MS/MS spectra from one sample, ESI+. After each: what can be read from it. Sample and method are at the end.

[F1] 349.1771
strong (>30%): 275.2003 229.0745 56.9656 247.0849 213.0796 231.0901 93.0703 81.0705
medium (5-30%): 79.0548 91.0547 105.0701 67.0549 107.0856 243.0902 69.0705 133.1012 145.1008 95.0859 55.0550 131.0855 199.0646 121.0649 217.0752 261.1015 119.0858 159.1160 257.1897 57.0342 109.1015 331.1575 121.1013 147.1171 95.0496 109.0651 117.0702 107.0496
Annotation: Small ions: 147.1171 C11H15+, 145.1008 C11H13+, 133.1012 C10H13+, 131.0855 C10H11+, 121.1013 C9H13+, 121.0649 C8H9O+, 119.0858 C9H11+, 117.0702 C9H9+, 109.1015 C8H13+, 109.0651 C7H9O+, 107.0856 C8H11+, 107.0496 C7H7O+, 105.0701 C8H9+, 95.0859 C7H11+, 95.0496 C6H7O+, 93.0703 C7H9+, 91.0547 C7H7+, 81.0705 C6H9+, 79.0548 C6H7+, 69.0705 C5H9+, 67.0549 C5H7+, 57.0342 C3H5O+, 55.0550 C4H7+. No confident formula. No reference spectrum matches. Collision energy 27.5.

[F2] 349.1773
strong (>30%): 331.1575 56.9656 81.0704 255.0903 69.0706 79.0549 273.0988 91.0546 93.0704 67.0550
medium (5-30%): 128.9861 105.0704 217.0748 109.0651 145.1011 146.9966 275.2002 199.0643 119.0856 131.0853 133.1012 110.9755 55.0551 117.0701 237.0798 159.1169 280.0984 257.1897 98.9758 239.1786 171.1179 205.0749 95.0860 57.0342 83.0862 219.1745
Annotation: Probably not a sample metabolite as such: calcium adduct ion, CaC14H31NO6+. Collision energy 27.5.

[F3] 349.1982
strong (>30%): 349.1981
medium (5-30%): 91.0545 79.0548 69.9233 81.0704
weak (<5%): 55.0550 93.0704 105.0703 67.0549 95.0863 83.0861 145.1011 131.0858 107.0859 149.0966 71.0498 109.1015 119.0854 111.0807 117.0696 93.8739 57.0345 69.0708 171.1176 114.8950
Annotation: Likely formula C18H30O5 ([M+Na]+, ion C18H30NaO5+). Collision energy 27.5.
Peak assignments: 55.0550 C4H7+; 57.0345 C3H5O+; 67.0549 C5H7+; 69.0708 C5H9+; 71.0498 C4H7O+; 79.0548 C6H7+; 81.0704 C6H9+; 83.0861 C6H11+; 91.0545 C7H7+; 93.0704 C7H9+; 95.0863 C7H11+; 105.0703 C8H9+; 107.0859 C8H11+; 109.1015 C8H13+; 111.0807 C7H11O+; 117.0696 C9H9+; 119.0854 C9H11+; 131.0858 C10H11+; 145.1011 C11H13+; 149.0966 C10H13O+; 171.1176 C13H15+; 349.1981 C18H30NaO5+ (precursor)

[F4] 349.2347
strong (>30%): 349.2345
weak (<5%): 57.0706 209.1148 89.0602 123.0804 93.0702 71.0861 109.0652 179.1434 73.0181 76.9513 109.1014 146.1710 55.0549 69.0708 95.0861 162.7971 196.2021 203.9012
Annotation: Small ions: 123.0804 C8H11O+, 109.1014 C8H13+, 109.0652 C7H9O+, 95.0861 C7H11+, 93.0702 C7H9+, 89.0602 C4H9O2+, 71.0861 C5H11+, 57.0706 C4H9+, 55.0549 C4H7+. Candidate ion formulas, none certain: C19H34NaO4+ (score 0.14, explains 68%). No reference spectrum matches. Collision energy 27.5.

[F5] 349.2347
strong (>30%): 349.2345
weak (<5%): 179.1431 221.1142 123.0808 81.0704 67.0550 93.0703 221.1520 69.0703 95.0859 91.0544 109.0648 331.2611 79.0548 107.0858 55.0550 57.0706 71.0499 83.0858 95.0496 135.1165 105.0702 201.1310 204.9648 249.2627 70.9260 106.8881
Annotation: Small ions: 135.1165 C10H15+, 123.0808 C8H11O+, 109.0648 C7H9O+, 107.0858 C8H11+, 105.0702 C8H9+, 95.0859 C7H11+, 95.0496 C6H7O+, 93.0703 C7H9+, 91.0544 C7H7+, 83.0858 C6H11+, 81.0704 C6H9+, 79.0548 C6H7+, 71.0499 C4H7O+, 69.0703 C5H9+, 67.0550 C5H7+, 57.0706 C4H9+, 55.0550 C4H7+. Candidate ion formulas, none certain: C19H34NaO4+ (score 0.11, explains 96%). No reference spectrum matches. Collision energy 27.5.

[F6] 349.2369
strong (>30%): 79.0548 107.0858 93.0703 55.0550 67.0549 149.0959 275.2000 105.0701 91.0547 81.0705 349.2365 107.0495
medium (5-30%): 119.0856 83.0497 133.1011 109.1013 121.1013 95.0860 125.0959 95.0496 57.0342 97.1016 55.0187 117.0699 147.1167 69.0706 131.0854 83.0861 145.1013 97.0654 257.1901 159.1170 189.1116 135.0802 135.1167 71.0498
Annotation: Tentatively the lipid MG 18:4;O (C21H34O5, [M+H-H2O]+). Collision energy 27.5.
Peak assignments: 55.0187 C3H3O+; 55.0550 C4H7+; 57.0342 C3H5O+; 67.0549 C5H7+; 69.0706 C5H9+; 71.0498 C4H7O+; 79.0548 C6H7+; 81.0705 C6H9+; 83.0497 C5H7O+; 83.0861 C6H11+; 91.0547 C7H7+; 93.0703 C7H9+; 95.0496 C6H7O+; 95.0860 C7H11+; 97.0654 C6H9O+; 97.1016 C7H13+; 105.0701 C8H9+; 107.0495 C7H7O+; 107.0858 C8H11+; 109.1013 C8H13+; 117.0699 C9H9+; 119.0856 C9H11+; 121.1013 C9H13+; 125.0959 C8H13O+; 131.0854 C10H11+; 133.1011 C10H13+; 135.0802 C9H11O+; 135.1167 C10H15+; 145.1013 C11H13+; 147.1167 C11H15+; 149.0959 C10H13O+; 159.1170 C12H15+; 189.1116 C9H17O4+; 257.1901 C18H25O+ loss of C3H8O3; 275.2000 C18H27O2+ loss of C3H6O2; 349.2365 C21H33O4+ (precursor)

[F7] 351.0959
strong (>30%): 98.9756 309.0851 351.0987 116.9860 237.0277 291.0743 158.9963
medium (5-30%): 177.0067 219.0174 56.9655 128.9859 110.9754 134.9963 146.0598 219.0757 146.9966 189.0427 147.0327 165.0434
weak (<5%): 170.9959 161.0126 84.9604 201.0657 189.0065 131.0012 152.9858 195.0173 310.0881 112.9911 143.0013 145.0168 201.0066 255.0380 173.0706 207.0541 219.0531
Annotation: Probably not a sample metabolite as such: calcium adduct ion, CaC12H23O9+. Collision energy 27.5.

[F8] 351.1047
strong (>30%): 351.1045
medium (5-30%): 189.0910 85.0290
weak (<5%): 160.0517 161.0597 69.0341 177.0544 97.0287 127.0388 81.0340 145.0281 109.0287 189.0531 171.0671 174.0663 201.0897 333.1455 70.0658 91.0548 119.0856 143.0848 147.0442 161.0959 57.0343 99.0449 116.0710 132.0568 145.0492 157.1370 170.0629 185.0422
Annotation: Small ions: 119.0856 C9H11+, 109.0287 C6H5O2+, 97.0287 C5H5O2+, 91.0548 C7H7+, 85.0290 C4H5O2+, 81.0340 C5H5O+, 70.0658 C4H8N+, 69.0341 C4H5O+. No confident formula. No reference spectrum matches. Collision energy 27.5.

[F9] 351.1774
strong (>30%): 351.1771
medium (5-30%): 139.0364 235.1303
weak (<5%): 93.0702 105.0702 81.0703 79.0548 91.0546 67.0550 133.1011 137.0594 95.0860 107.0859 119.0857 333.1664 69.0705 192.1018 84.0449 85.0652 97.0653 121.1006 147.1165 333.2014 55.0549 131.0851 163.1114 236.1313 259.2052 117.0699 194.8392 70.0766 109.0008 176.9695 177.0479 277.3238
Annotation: Ion formula probably C17H28NaO6+. Collision energy 27.5.
Peak assignments: 55.0549 C4H7+; 67.0550 C5H7+; 69.0705 C5H9+; 79.0548 C6H7+; 81.0703 C6H9+; 85.0652 C5H9O+; 91.0546 C7H7+; 93.0702 C7H9+; 95.0860 C7H11+; 97.0653 C6H9O+; 105.0702 C8H9+; 107.0859 C8H11+; 117.0699 C9H9+; 119.0857 C9H11+; 121.1006 C9H13+; 131.0851 C10H11+; 133.1011 C10H13+; 137.0594 C8H9O2+; 139.0364 C5H8NaO3+; 147.1165 C11H15+; 163.1114 C11H15O+; 235.1303 C12H20NaO3+; 333.1664 C17H26NaO5+ loss of H2O; 351.1771 C17H28NaO6+ (precursor)

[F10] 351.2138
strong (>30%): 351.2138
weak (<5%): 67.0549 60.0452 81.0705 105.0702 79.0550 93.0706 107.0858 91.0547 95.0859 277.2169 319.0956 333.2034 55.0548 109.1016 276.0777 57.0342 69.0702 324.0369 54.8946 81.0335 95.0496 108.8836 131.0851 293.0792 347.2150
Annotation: Mass differences fit H2O to 333.2034. Small ions: 131.0851 C10H11+, 109.1016 C8H13+, 107.0858 C8H11+, 105.0702 C8H9+, 95.0859 C7H11+, 95.0496 C6H7O+, 93.0706 C7H9+, 91.0547 C7H7+, 81.0705 C6H9+, 81.0335 C5H5O+, 79.0550 C6H7+, 69.0702 C5H9+, 67.0549 C5H7+, 60.0452 C2H6NO+, 57.0342 C3H5O+, 55.0548 C4H7+. No confident formula. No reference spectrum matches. Collision energy 27.5.

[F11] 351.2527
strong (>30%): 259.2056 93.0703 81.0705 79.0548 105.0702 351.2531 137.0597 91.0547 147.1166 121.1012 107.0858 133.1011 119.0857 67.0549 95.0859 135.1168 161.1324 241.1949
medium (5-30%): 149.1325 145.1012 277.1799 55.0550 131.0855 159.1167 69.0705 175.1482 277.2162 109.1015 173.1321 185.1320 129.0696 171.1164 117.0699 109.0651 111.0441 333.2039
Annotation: Likely formula C21H34O4 ([M+H]+, ion C21H35O4+). Collision energy 27.5.
Peak assignments: 55.0550 C4H7+; 67.0549 C5H7+; 69.0705 C5H9+; 79.0548 C6H7+; 81.0705 C6H9+; 91.0547 C7H7+; 93.0703 C7H9+; 95.0859 C7H11+; 105.0702 C8H9+; 107.0858 C8H11+; 109.0651 C7H9O+; 109.1015 C8H13+; 111.0441 C6H7O2+; 117.0699 C9H9+; 119.0857 C9H11+; 121.1012 C9H13+; 129.0696 C10H9+; 131.0855 C10H11+; 133.1011 C10H13+; 135.1168 C10H15+; 137.0597 C8H9O2+; 145.1012 C11H13+; 147.1166 C11H15+; 149.1325 C11H17+; 159.1167 C12H15+; 161.1324 C12H17+; 171.1164 C13H15+; 173.1321 C13H17+; 175.1482 C13H19+; 185.1320 C14H17+; 241.1949 C18H25+; 259.2056 C18H27O+ loss of C3H8O3; 277.1799 C17H25O3+ loss of C4H10O; 277.2162 C18H29O2+ loss of C3H6O2; 351.2531 C21H35O4+ (precursor)

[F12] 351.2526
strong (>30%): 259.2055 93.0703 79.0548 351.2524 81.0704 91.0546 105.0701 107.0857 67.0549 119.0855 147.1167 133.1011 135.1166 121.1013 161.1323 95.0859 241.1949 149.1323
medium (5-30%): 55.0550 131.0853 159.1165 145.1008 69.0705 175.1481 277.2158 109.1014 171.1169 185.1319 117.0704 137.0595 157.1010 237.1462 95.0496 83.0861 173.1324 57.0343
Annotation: Likely formula C21H34O4 ([M+H]+, ion C21H35O4+). Collision energy 27.5.
Peak assignments: 55.0550 C4H7+; 57.0343 C3H5O+; 67.0549 C5H7+; 69.0705 C5H9+; 79.0548 C6H7+; 81.0704 C6H9+; 83.0861 C6H11+; 91.0546 C7H7+; 93.0703 C7H9+; 95.0496 C6H7O+; 95.0859 C7H11+; 105.0701 C8H9+; 107.0857 C8H11+; 109.1014 C8H13+; 117.0704 C9H9+; 119.0855 C9H11+; 121.1013 C9H13+; 131.0853 C10H11+; 133.1011 C10H13+; 135.1166 C10H15+; 137.0595 C8H9O2+; 145.1008 C11H13+; 147.1167 C11H15+; 149.1323 C11H17+; 157.1010 C12H13+; 159.1165 C12H15+; 161.1323 C12H17+; 171.1169 C13H15+; 173.1324 C13H17+; 175.1481 C13H19+; 185.1319 C14H17+; 241.1949 C18H25+; 259.2055 C18H27O+ loss of C3H8O3; 277.2158 C18H29O2+ loss of C3H6O2; 351.2524 C21H35O4+ (precursor)

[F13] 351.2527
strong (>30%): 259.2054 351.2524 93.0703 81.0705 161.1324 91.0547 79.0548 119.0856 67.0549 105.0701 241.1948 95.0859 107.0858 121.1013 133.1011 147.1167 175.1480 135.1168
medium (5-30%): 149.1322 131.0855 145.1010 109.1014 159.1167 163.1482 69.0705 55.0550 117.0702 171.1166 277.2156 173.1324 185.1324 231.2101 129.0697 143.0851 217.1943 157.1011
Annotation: Tentatively the lipid MG 18:4 (C21H34O4, [M+H]+). Collision energy 27.5.
Peak assignments: 55.0550 C4H7+; 67.0549 C5H7+; 69.0705 C5H9+; 79.0548 C6H7+; 81.0705 C6H9+; 91.0547 C7H7+; 93.0703 C7H9+; 95.0859 C7H11+; 105.0701 C8H9+; 107.0858 C8H11+; 109.1014 C8H13+; 117.0702 C9H9+; 119.0856 C9H11+; 121.1013 C9H13+; 129.0697 C10H9+; 131.0855 C10H11+; 133.1011 C10H13+; 135.1168 C10H15+; 143.0851 C11H11+; 145.1010 C11H13+; 147.1167 C11H15+; 149.1322 C11H17+; 157.1011 C12H13+; 159.1167 C12H15+; 161.1324 C12H17+; 163.1482 C12H19+; 171.1166 C13H15+; 173.1324 C13H17+; 175.1480 C13H19+; 185.1324 C14H17+; 231.2101 C17H27+; 241.1948 C18H25+; 259.2054 C18H27O+ loss of C3H8O3; 277.2156 C18H29O2+ loss of C3H6O2; 351.2524 C21H35O4+ (precursor)

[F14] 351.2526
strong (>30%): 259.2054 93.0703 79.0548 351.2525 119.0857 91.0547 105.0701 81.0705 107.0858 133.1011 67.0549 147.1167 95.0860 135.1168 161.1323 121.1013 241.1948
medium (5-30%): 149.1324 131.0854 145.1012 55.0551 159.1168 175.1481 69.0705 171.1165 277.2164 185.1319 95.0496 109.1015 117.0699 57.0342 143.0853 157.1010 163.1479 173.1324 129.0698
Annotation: Likely formula C21H34O4 ([M+H]+, ion C21H35O4+). Collision energy 27.5.
Peak assignments: 55.0551 C4H7+; 57.0342 C3H5O+; 67.0549 C5H7+; 69.0705 C5H9+; 79.0548 C6H7+; 81.0705 C6H9+; 91.0547 C7H7+; 93.0703 C7H9+; 95.0496 C6H7O+; 95.0860 C7H11+; 105.0701 C8H9+; 107.0858 C8H11+; 109.1015 C8H13+; 117.0699 C9H9+; 119.0857 C9H11+; 121.1013 C9H13+; 129.0698 C10H9+; 131.0854 C10H11+; 133.1011 C10H13+; 135.1168 C10H15+; 143.0853 C11H11+; 145.1012 C11H13+; 147.1167 C11H15+; 149.1324 C11H17+; 157.1010 C12H13+; 159.1168 C12H15+; 161.1323 C12H17+; 163.1479 C12H19+; 171.1165 C13H15+; 173.1324 C13H17+; 175.1481 C13H19+; 185.1319 C14H17+; 241.1948 C18H25+; 259.2054 C18H27O+ loss of C3H8O3; 277.2164 C18H29O2+ loss of C3H6O2; 351.2525 C21H35O4+ (precursor)

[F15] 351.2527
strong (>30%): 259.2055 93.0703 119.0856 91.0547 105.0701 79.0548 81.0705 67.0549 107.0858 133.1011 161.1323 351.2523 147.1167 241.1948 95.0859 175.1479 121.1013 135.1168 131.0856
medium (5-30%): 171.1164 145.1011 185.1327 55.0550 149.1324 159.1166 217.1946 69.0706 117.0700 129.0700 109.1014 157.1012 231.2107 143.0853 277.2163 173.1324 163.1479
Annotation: Tentatively the lipid MG 18:4 (C21H34O4, [M+H]+). Collision energy 27.5.
Peak assignments: 55.0550 C4H7+; 67.0549 C5H7+; 69.0706 C5H9+; 79.0548 C6H7+; 81.0705 C6H9+; 91.0547 C7H7+; 93.0703 C7H9+; 95.0859 C7H11+; 105.0701 C8H9+; 107.0858 C8H11+; 109.1014 C8H13+; 117.0700 C9H9+; 119.0856 C9H11+; 121.1013 C9H13+; 129.0700 C10H9+; 131.0856 C10H11+; 133.1011 C10H13+; 135.1168 C10H15+; 143.0853 C11H11+; 145.1011 C11H13+; 147.1167 C11H15+; 149.1324 C11H17+; 157.1012 C12H13+; 159.1166 C12H15+; 161.1323 C12H17+; 163.1479 C12H19+; 171.1164 C13H15+; 173.1324 C13H17+; 175.1479 C13H19+; 185.1327 C14H17+; 217.1946 C16H25+; 231.2107 C17H27+; 241.1948 C18H25+; 259.2055 C18H27O+ loss of C3H8O3; 277.2163 C18H29O2+ loss of C3H6O2; 351.2523 C21H35O4+ (precursor)

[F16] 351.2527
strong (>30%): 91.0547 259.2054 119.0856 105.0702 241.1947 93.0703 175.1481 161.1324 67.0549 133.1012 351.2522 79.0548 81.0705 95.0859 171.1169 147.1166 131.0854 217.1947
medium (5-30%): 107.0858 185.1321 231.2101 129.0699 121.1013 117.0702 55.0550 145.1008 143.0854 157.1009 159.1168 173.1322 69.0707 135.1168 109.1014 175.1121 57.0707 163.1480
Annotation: Tentatively the lipid MG 18:4 (C21H34O4, [M+H]+). Collision energy 27.5.
Peak assignments: 55.0550 C4H7+; 57.0707 C4H9+; 67.0549 C5H7+; 69.0707 C5H9+; 79.0548 C6H7+; 81.0705 C6H9+; 91.0547 C7H7+; 93.0703 C7H9+; 95.0859 C7H11+; 105.0702 C8H9+; 107.0858 C8H11+; 109.1014 C8H13+; 117.0702 C9H9+; 119.0856 C9H11+; 121.1013 C9H13+; 129.0699 C10H9+; 131.0854 C10H11+; 133.1012 C10H13+; 135.1168 C10H15+; 143.0854 C11H11+; 145.1008 C11H13+; 147.1166 C11H15+; 157.1009 C12H13+; 159.1168 C12H15+; 161.1324 C12H17+; 163.1480 C12H19+; 171.1169 C13H15+; 173.1322 C13H17+; 175.1121 C12H15O+; 175.1481 C13H19+; 185.1321 C14H17+; 217.1947 C16H25+; 231.2101 C17H27+; 241.1947 C18H25+; 259.2054 C18H27O+ loss of C3H8O3; 351.2522 C21H35O4+ (precursor)

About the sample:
Organism listed for the study: Clematis chinensis
Instrument: Q Exactive
Study: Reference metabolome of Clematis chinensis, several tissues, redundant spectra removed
